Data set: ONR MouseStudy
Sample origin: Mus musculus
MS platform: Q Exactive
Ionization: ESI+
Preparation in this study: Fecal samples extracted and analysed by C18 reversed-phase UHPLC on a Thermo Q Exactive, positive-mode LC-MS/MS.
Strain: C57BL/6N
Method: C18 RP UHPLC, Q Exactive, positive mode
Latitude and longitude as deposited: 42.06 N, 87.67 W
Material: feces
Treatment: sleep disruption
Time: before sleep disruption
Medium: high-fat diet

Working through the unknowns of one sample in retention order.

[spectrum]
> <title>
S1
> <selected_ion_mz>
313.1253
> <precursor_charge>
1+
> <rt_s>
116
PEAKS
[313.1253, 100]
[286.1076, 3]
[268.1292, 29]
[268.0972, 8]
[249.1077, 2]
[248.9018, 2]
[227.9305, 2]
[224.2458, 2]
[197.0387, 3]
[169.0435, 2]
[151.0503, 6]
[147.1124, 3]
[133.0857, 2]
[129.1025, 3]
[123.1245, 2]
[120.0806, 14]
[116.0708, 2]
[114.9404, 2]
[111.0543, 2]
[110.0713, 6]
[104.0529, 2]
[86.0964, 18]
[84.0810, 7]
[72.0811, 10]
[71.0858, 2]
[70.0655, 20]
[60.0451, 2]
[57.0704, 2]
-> Small ions: 147.1124 C6H15N2O2+, 120.0806 C8H10N+, 116.0708 C5H10NO2+, 86.0964 C5H12N+, 84.0810 C5H10N+, 72.0811 C4H10N+, 71.0858 C5H11+, 70.0655 C4H8N+, 60.0451 C2H6NO+, 57.0704 C4H9+.

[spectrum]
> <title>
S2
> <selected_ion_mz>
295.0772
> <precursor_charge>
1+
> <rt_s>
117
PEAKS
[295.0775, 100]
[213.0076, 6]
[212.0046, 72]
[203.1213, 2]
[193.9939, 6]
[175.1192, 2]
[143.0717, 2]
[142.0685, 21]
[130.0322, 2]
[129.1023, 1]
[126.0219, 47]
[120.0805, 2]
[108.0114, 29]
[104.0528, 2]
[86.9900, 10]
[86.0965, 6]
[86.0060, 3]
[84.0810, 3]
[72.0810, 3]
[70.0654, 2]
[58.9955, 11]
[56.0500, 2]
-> C10H19N2O4S2+; most likely C10H18N2O4S2 as [M+H]+. No structure assigned.
Peak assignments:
58.9955 C2H3S+
72.0810 C4H10N+
86.0965 C5H12N+
86.9900 C3H3OS+
108.0114 C2H6NO2S+
126.0219 C2H8NO3S+
142.0685 C7H12NS+
193.9939 C5H8NO3S2+
212.0046 C5H10NO4S2+
295.0775 C10H19N2O4S2+ precursor
Structure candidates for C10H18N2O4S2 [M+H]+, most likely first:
CCC(C)C1=NC(C(=O)NCCS(=O)(=O)O)CS1 48%
something else 52%

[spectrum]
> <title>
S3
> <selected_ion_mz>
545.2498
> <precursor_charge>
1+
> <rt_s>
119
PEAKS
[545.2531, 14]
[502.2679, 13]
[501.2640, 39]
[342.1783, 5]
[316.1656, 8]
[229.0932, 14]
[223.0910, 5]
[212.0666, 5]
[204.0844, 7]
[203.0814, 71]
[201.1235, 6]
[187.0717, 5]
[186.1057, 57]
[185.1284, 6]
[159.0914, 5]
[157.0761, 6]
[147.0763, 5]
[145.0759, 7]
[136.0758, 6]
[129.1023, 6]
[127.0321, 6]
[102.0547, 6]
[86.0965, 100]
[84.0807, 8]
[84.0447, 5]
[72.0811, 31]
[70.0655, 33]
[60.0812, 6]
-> Small ions: 145.0759 C9H9N2+, 102.0547 C4H8NO2+, 86.0965 C5H12N+, 84.0807 C5H10N+, 84.0447 C4H6NO+, 72.0811 C4H10N+, 70.0655 C4H8N+, 60.0812 C3H10N+.

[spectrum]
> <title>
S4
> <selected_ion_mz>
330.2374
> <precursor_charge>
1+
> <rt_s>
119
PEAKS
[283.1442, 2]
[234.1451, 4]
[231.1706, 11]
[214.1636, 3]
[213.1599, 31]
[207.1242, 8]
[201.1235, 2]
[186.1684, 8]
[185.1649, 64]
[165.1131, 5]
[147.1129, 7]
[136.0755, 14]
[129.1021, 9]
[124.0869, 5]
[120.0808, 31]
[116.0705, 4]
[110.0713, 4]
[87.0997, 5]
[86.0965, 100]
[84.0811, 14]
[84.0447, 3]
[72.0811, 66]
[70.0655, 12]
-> C16H32N3O4+; most likely C16H31N3O4 as [M+H]+. No structure assigned.
Peak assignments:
70.0655 C4H8N+
72.0811 C4H10N+
84.0811 C5H10N+
86.0965 C5H12N+
116.0705 C5H10NO2+
120.0808 C8H10N+
124.0869 C6H10N3+
129.1021 C6H13N2O+
136.0755 C8H10NO+
147.1129 C6H15N2O2+
165.1131 C7H17O4+
185.1649 C10H21N2O+
213.1599 C11H21N2O2+
231.1706 C11H23N2O3+
Structure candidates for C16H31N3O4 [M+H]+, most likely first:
Leu-Val-Val, CC(C)CC(N)C(=O)NC(C(=O)NC(C(=O)O)C(C)C)C(C)C 11%
Ile-Val-Val, CCC(C)C(N)C(=O)NC(C(=O)NC(C(=O)O)C(C)C)C(C)C 5%
Val-Ile-Val, CCC(C)C(NC(=O)C(N)C(C)C)C(=O)NC(C(=O)O)C(C)C 5%
Val-Leu-Val, CC(C)CC(NC(=O)C(N)C(C)C)C(=O)NC(C(=O)O)C(C)C 3%
something else 76%

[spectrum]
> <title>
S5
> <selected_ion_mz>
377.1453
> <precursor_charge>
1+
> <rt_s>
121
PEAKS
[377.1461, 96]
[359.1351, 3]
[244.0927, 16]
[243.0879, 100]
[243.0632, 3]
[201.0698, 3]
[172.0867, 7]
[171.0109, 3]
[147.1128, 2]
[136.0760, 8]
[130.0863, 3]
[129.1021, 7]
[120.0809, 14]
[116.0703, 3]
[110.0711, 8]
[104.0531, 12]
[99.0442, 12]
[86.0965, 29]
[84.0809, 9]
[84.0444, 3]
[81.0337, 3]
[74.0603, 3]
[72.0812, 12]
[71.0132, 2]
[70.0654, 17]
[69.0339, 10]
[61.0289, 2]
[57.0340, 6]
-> Likely Riboflavin, Cc1cc2nc3c(=O)[nH]c(=O)nc-3n(CC(O)C(O)C(O)CO)c2cc1C (C17H20N4O6, [M+H]+).
Peak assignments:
57.0340 C3H5O+
69.0339 C4H5O+
70.0654 C4H8N+
72.0812 C4H10N+
84.0809 C5H10N+
86.0965 C5H12N+
99.0442 C5H7O2+
110.0711 C5H8N3+
120.0809 C8H10N+
129.1021 C6H13N2O+
136.0760 C8H10NO+
172.0867 C10H10N3+
377.1461 C17H21N4O6+ precursor
Structure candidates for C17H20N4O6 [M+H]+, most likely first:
Riboflavin, Cc1cc2nc3c(=O)[nH]c(=O)nc-3n(CC(O)C(O)C(O)CO)c2cc1C 87%
something else 13%

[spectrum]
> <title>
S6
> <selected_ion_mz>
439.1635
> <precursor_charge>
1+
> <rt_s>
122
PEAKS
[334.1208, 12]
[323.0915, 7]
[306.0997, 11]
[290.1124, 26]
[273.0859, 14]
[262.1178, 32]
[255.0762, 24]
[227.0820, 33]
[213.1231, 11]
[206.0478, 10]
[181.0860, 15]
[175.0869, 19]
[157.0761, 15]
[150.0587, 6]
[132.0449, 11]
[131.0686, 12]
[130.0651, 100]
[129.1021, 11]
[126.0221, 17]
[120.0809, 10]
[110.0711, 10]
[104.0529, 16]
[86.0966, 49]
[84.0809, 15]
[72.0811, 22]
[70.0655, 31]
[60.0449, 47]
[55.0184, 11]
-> Small ions: 130.0651 C9H8N+, 120.0809 C8H10N+, 86.0966 C5H12N+, 84.0809 C5H10N+, 72.0811 C4H10N+, 70.0655 C4H8N+, 60.0449 C2H6NO+, 55.0184 C3H3O+. Candidate ion formulas, none certain: C19H27N4O6S+ (score 0.09, explains 100%).

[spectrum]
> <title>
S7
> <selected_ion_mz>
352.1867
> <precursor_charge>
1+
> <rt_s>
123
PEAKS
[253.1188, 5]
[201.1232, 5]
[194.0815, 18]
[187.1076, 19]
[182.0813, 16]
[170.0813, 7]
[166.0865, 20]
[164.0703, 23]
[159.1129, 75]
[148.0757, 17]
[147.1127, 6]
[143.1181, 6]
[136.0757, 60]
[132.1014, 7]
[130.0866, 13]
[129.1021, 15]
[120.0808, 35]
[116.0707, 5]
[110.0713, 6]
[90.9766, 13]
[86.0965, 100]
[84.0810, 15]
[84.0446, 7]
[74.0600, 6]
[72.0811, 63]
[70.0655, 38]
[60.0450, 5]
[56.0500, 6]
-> [M+H]+ of C17H25N3O5; a weak lead is Val-Ser-Phe, CC(C)C(N)C(=O)NC(CO)C(=O)NC(Cc1ccccc1)C(=O)O or something close to it.
Peak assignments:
56.0500 C3H6N+
60.0450 C2H6NO+
70.0655 C4H8N+
72.0811 C4H10N+
74.0600 C3H8NO+
84.0446 C4H6NO+
84.0810 C5H10N+
86.0965 C5H12N+
110.0713 C5H8N3+
116.0707 C5H10NO2+
120.0808 C8H10N+
129.1021 C6H13N2O+
130.0866 C6H12NO2+
132.1014 C6H14NO2+
136.0757 C8H10NO+
143.1181 C7H15N2O+
147.1127 C6H15N2O2+
148.0757 C9H10NO+
159.1129 C7H15N2O2+
164.0703 C9H10NO2+
166.0865 C9H12NO2+
170.0813 C8H12NO3+
182.0813 C9H12NO3+
187.1076 C8H15N2O3+
194.0815 C10H12NO3+
201.1232 C9H17N2O3+
253.1188 C12H17N2O4+
Structure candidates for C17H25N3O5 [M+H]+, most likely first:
Val-Ser-Phe, CC(C)C(N)C(=O)NC(CO)C(=O)NC(Cc1ccccc1)C(=O)O 65%
Ser-Val-Phe, CC(C)C(NC(=O)C(N)CO)C(=O)NC(Cc1ccccc1)C(=O)O 4%
something else 31%

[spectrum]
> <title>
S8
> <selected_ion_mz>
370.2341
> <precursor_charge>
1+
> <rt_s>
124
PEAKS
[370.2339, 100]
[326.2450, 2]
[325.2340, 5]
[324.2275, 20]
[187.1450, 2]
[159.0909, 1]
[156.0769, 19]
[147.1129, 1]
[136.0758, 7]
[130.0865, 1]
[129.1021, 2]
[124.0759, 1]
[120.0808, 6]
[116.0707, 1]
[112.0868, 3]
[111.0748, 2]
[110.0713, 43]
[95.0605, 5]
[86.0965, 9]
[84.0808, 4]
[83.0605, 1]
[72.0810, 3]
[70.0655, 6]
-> Ion formula probably C18H32N3O5+.
Peak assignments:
70.0655 C4H8N+
72.0810 C4H10N+
84.0808 C5H10N+
86.0965 C5H12N+
95.0605 C5H7N2+
110.0713 C5H8N3+
112.0868 C5H10N3+
120.0808 C8H10N+
129.1021 C6H13N2O+
136.0758 C8H10NO+
156.0769 C6H10N3O2+
324.2275 C17H30N3O3+
325.2340 C17H31N3O3+•
326.2450 C17H32N3O3+
370.2339 C18H32N3O5+ precursor

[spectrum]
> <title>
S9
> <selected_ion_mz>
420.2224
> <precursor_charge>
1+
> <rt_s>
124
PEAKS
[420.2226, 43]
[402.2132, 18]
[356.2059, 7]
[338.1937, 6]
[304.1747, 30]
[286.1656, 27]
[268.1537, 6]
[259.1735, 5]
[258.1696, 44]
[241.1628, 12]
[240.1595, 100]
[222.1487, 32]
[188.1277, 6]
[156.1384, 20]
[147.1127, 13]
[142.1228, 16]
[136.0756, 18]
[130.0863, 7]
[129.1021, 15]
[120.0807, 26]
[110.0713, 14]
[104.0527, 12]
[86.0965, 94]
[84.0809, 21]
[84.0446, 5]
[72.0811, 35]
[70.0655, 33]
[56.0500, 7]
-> Precursor loses H2O to 402.2132, C6H10O5 to 258.1696, C6H12O6 to 240.1595. Small ions: 120.0807 C8H10N+, 86.0965 C5H12N+, 84.0809 C5H10N+, 72.0811 C4H10N+, 70.0655 C4H8N+, 56.0500 C3H6N+.

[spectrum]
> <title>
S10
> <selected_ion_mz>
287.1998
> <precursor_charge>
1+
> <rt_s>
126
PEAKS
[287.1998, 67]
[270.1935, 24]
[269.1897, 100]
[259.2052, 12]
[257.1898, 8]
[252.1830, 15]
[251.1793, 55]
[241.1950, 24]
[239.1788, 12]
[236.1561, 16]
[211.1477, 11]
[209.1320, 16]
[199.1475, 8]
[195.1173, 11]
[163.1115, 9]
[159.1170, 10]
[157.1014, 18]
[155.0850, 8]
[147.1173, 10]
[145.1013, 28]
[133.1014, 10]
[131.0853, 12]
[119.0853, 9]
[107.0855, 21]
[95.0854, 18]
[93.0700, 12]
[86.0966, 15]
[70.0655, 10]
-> Precursor loses H2O to 269.1897, CO to 259.2052, 2 H2O to 251.1793, CH2O2 to 241.1950. Small ions: 159.1170 C12H15+, 157.1014 C12H13+, 155.0850 C12H11+, 147.1173 C11H15+, 145.1013 C11H13+, 133.1014 C10H13+, 131.0853 C10H11+, 119.0853 C9H11+, 107.0855 C8H11+, 95.0854 C7H11+, 93.0700 C7H9+, 86.0966 C5H12N+, 70.0655 C4H8N+.

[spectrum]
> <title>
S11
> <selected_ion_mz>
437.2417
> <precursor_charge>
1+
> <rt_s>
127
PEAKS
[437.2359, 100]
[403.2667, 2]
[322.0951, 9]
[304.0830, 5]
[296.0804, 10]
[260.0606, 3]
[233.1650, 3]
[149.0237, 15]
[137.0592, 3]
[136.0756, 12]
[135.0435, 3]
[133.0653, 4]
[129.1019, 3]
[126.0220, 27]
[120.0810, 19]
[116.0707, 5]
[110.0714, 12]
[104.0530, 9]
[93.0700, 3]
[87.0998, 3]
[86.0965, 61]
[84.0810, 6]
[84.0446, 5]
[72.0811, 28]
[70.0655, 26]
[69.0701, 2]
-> Ion formula probably C21H33N4O6+. A better scan would help confirm this.
Peak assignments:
70.0655 C4H8N+
72.0811 C4H10N+
84.0446 C4H6NO+
84.0810 C5H10N+
86.0965 C5H12N+
93.0700 C7H9+
110.0714 C5H8N3+
116.0707 C5H10NO2+
120.0810 C8H10N+
129.1019 C6H13N2O+
133.0653 C9H9O+
135.0435 C8H7O2+
136.0756 C8H10NO+
137.0592 C8H9O2+
149.0237 C8H5O3+
233.1650 C14H21N2O+
437.2359 C21H33N4O6+ precursor

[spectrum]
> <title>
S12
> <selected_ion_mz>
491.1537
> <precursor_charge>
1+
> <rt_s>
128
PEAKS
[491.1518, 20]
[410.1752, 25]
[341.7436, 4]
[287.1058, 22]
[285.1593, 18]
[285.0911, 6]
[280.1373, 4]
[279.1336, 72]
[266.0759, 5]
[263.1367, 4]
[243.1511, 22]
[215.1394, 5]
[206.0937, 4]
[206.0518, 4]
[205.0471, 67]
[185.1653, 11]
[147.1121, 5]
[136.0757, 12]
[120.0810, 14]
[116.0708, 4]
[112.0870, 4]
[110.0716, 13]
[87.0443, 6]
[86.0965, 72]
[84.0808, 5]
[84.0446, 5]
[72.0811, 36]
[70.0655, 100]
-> Small ions: 147.1121 C6H15N2O2+, 120.0810 C8H10N+, 87.0443 C4H7O2+, 86.0965 C5H12N+, 84.0808 C5H10N+, 72.0811 C4H10N+, 70.0655 C4H8N+.

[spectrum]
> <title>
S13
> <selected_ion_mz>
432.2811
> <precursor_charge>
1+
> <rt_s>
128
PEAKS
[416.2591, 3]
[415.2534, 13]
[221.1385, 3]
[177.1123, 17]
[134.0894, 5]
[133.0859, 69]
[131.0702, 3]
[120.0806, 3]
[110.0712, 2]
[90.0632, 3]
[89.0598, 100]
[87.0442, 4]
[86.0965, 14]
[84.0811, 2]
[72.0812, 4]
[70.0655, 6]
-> Likely Nonaethylene glycol, OCCOCCOCCOCCOCCOCCOCCOCCOCCO (C18H38O10, [M+NH4]+).
Peak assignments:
87.0442 C4H7O2+
89.0598 C4H9O2+
133.0859 C6H13O3+
177.1123 C8H17O4+
415.2534 C18H39O10+
Structure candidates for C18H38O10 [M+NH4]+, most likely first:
Nonaethylene glycol, OCCOCCOCCOCCOCCOCCOCCOCCOCCO 86%
something else 14%

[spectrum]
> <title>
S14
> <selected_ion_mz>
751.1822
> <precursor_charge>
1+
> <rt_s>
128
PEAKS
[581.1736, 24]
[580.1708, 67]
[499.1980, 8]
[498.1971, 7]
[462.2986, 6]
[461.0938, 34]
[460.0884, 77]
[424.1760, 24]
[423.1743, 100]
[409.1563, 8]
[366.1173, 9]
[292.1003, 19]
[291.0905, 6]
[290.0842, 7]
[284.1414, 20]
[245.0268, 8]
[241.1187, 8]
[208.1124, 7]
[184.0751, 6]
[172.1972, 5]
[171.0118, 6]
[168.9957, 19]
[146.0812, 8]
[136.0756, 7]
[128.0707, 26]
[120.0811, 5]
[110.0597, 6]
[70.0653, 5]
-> C37H39N2O9S3+; most likely C37H38N2O9S3 as [M+H]+. No structure assigned.
Peak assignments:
70.0653 C4H8N+
110.0597 C6H8NO+
120.0811 C8H10N+
128.0707 C6H10NO2+
136.0756 C8H10NO+
146.0812 C6H12NO3+
168.9957 C7H5O3S+
171.0118 C7H7O3S+
184.0751 C12H10NO+
208.1124 C15H14N+
241.1187 C11H17N2O4+
290.0842 C15H16NO3S+
292.1003 C15H18NO3S+
Structure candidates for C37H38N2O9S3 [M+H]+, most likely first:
CCN(Cc1cccc(S(=O)(=O)O)c1)c1ccc(C(c2ccc(N(CC)Cc3cccc(S(=O)(=O)O)c3)cc2)c2ccccc2S(=O)(=O)O)cc1 45%
CCN(Cc1ccccc1S(=O)(=O)O)c1ccc(C(c2ccc(N(CC)Cc3ccccc3S(=O)(=O)O)cc2)c2ccccc2S(=O)(=O)O)cc1 15%
CCN(Cc1cccc(S(=O)(=O)O)c1)c1ccc(C(c2ccc(N(CC)Cc3cccc(S(=O)(=O)O)c3)cc2)c2ccc(S(=O)(=O)O)cc2)cc1 8%
CCN(Cc1ccc(S(=O)(=O)O)cc1)c1ccc(C(c2ccc(N(CC)Cc3ccc(S(=O)(=O)O)cc3)cc2)c2ccccc2S(=O)(=O)O)cc1 6%
something else 26%

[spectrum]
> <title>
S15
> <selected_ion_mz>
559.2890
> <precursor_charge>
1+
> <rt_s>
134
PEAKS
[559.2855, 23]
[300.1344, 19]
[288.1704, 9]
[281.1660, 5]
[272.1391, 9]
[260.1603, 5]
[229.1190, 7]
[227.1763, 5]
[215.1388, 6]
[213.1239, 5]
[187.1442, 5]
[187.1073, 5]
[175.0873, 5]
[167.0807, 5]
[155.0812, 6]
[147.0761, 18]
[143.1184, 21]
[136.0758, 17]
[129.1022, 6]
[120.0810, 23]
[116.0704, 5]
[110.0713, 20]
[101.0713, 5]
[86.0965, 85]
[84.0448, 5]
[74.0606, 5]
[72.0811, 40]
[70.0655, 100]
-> Small ions: 147.0761 C5H11N2O3+, 143.1184 C7H15N2O+, 120.0810 C8H10N+, 86.0965 C5H12N+, 74.0606 C3H8NO+, 72.0811 C4H10N+, 70.0655 C4H8N+.
